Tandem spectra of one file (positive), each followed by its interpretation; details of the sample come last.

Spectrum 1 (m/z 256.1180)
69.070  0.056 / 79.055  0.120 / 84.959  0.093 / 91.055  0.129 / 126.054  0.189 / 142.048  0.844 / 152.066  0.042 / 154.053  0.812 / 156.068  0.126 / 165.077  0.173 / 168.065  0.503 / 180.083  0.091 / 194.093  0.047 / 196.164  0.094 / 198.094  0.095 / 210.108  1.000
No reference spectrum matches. No formula scored well. Small ions: 91.055 C7H7+, 79.055 C6H7+, 69.070 C5H9+. tR 931 s.

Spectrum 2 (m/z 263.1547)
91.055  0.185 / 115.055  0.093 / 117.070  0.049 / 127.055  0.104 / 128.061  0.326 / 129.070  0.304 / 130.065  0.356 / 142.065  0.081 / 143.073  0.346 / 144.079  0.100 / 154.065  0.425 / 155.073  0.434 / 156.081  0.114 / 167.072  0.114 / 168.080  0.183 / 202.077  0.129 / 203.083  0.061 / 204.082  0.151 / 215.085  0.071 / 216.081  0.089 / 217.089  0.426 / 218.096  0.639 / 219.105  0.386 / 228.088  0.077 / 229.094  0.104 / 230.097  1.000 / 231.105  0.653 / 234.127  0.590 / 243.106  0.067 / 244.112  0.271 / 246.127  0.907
Ion C18H19N2+, likely [M+H]+ of C18H18N2; structure open. tR 931 s.
Peak assignments: 246.127: C18H16N+ (NH3 lost) | 234.127: C17H16N+ (CH3N lost) | 231.105: C17H13N+• | 219.105: C16H13N+• | 218.096: C16H12N+ (C2H7N lost) | 217.089: C16H11N+• | 204.082: C15H10N+ (C3H9N lost) | 156.081: C11H10N+ | 155.073: C11H9N+• | 154.065: C11H8N+ | 143.073: C10H9N+• | 142.065: C10H8N+ | 130.065: C9H8N+ | 129.070: C10H9+ | 127.055: C10H7+ | 117.070: C9H9+ | 115.055: C9H7+ | 91.055: C7H7+

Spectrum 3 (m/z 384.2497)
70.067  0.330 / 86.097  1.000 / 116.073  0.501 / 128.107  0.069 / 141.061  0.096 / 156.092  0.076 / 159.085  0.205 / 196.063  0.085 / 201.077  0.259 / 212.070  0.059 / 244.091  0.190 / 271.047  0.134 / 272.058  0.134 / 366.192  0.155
Ion formula probably C19H34N3O5+. tR 932 s.

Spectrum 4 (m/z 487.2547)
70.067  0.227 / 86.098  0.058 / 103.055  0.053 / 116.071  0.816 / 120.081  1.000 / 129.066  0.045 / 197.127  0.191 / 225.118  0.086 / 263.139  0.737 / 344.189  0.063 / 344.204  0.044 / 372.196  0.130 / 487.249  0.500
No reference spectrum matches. No formula scored well. Small ions: 120.081 C8H10N+, 116.071 C5H10NO2+, 103.055 C8H7+, 86.098 C5H12N+. Possible markers: 120.081 (phenylalanine immonium). tR 932 s.

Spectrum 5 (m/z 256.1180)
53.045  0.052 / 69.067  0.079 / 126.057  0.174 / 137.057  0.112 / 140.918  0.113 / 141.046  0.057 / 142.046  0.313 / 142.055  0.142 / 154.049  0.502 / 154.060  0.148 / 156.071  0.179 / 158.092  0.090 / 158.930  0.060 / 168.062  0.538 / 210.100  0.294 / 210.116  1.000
Ion formula probably C12H18NO5+. Some main peaks are unassigned, so the spectrum may be mixed. tR 933 s.

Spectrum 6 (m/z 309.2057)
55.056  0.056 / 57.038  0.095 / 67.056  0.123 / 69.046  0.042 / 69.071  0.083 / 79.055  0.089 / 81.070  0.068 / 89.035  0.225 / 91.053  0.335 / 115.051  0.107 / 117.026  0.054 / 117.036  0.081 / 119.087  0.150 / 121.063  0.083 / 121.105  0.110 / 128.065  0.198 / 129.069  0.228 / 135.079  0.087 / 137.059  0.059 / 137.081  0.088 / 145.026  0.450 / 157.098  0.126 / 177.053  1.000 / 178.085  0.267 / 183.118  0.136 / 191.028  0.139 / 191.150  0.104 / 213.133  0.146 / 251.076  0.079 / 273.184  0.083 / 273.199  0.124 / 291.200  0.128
Ion formula probably C18H29O4+. Some main peaks are unassigned, so the spectrum may be mixed. tR 934 s.

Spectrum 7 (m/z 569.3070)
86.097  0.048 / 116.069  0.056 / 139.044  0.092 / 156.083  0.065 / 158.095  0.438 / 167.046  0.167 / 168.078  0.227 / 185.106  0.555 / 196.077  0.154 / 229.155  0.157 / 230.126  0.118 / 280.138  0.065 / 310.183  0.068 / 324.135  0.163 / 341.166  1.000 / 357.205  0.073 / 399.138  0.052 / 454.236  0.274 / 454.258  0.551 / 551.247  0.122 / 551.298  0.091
Ion C29H41N6O6+, likely [M+H]+ of C29H40N6O6; structure open. This scan alone may not settle the call. tR 936 s.
Peak assignments: 551.298: C29H39N6O5+ (H2O lost) | 454.236: C25H32N3O5+ | 341.166: C20H23NO4+• | 324.135: C18H18N3O3+ | 310.183: C20H24NO2+ | 230.126: C8H16N5O3+ | 229.155: C11H21N2O3+ | 196.077: C13H10NO+ | 168.078: C7H10N3O2+ | 167.046: C7H7N2O3+ | 86.097: C5H12N+

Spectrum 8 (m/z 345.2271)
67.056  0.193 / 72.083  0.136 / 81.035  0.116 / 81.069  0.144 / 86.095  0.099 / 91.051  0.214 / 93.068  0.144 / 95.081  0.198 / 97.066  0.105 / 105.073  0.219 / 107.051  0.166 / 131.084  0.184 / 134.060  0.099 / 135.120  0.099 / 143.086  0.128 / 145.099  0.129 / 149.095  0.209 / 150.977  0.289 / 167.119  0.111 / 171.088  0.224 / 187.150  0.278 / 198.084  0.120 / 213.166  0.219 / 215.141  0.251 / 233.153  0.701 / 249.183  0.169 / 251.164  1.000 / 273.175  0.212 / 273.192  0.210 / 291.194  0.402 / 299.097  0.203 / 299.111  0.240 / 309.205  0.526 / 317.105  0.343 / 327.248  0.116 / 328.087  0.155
Ion formula probably C18H33O6+. tR 937 s.

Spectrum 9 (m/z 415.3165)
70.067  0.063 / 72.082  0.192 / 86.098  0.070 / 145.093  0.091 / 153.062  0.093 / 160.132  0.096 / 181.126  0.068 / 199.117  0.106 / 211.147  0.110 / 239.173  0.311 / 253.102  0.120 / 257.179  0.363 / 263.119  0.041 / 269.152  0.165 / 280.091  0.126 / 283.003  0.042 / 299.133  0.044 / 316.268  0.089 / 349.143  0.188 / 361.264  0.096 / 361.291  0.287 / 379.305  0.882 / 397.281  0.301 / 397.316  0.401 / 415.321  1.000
Ion formula probably C22H43N2O5+. This ion alone may not settle the call. tR 938 s.

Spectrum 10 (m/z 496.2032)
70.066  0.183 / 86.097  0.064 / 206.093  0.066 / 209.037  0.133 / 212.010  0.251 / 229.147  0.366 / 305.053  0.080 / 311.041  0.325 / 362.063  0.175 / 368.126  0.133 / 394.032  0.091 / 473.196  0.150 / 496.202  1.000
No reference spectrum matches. No formula scored well. Small ions: 86.097 C5H12N+, 70.066 C4H8N+. Possible markers: 86.097 (leucine or isoleucine immonium), 70.066 (proline immonium). tR 939 s.

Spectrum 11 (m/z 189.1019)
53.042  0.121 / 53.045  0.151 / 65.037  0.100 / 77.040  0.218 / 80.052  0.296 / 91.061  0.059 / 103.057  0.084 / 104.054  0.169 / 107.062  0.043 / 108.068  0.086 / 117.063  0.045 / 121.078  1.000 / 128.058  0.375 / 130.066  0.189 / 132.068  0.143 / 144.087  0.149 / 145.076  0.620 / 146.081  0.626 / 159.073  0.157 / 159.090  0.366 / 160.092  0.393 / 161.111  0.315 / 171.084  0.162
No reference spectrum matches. No formula scored well. Small ions: 145.076 C9H9N2+, 130.066 C9H8N+. Possible markers: 130.066 (indole methylene). tR 940 s.

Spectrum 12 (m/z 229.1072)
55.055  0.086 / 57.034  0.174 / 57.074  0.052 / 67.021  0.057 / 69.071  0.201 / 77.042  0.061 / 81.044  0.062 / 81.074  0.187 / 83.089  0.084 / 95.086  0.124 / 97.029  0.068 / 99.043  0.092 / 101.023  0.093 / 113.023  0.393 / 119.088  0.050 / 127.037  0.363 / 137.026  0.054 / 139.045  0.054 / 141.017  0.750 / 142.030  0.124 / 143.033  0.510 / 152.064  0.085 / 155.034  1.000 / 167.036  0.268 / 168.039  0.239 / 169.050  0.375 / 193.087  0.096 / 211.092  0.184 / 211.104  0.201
Ion formula probably C11H17O5+. tR 940 s.
Peak assignments: 193.087: C11H13O3+ (2 H2O lost) | 169.050: C8H9O4+ (C3H8O lost) | 155.034: C7H7O4+ (C4H10O lost) | 143.033: C6H7O4+ (C5H10O lost) | 113.023: C5H5O3+ | 101.023: C4H5O3+ | 97.029: C5H5O2+ | 95.086: C7H11+ | 69.071: C5H9+ | 57.034: C3H5O+ | 55.055: C4H7+

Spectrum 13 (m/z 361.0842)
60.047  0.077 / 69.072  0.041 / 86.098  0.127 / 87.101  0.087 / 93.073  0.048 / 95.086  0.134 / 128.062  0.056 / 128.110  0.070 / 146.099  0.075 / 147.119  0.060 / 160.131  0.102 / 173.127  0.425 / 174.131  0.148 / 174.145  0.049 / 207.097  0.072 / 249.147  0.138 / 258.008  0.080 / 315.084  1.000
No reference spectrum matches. No formula scored well. Small ions: 95.086 C7H11+, 86.098 C5H12N+. tR 941 s.

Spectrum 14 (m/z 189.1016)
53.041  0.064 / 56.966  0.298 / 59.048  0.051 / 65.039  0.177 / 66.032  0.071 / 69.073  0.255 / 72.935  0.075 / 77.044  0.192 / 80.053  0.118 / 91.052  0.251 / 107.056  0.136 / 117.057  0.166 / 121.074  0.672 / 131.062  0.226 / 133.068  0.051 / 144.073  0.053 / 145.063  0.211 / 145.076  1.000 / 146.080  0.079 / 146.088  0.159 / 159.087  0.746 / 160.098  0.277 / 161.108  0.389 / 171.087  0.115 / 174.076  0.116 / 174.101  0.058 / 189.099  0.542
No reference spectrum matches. No formula scored well. Losses from the precursor: CO to 161.108. Small ions: 161.108 C10H13N2+, 160.098 C7H14NO3+, 145.076 C9H9N2+, 65.039 C5H5+. tR 942 s.

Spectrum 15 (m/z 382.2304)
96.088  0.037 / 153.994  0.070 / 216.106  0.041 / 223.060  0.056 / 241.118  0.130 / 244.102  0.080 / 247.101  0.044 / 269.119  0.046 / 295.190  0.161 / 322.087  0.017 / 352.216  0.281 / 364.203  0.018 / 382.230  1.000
Ion formula C17H33N3NaO5+; adduct and structure open. This ion alone may not settle the call. tR 942 s.

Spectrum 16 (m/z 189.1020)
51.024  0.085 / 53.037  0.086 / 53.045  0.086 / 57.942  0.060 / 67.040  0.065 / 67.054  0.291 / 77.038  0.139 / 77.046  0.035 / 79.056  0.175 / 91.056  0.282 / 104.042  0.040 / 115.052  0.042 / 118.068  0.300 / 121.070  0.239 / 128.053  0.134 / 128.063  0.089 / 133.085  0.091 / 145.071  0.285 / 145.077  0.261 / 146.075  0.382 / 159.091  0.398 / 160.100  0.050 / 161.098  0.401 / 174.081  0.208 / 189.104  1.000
Ion C11H13N2O+, likely [M+H]+ of C11H12N2O; structure open. Some main peaks are unassigned, so the spectrum may be mixed. tR 943 s.

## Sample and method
Source given for the study: vinegar
Instrument: Agilent 5977B,  TripleTOF5600
Material: commercial vinegar
Data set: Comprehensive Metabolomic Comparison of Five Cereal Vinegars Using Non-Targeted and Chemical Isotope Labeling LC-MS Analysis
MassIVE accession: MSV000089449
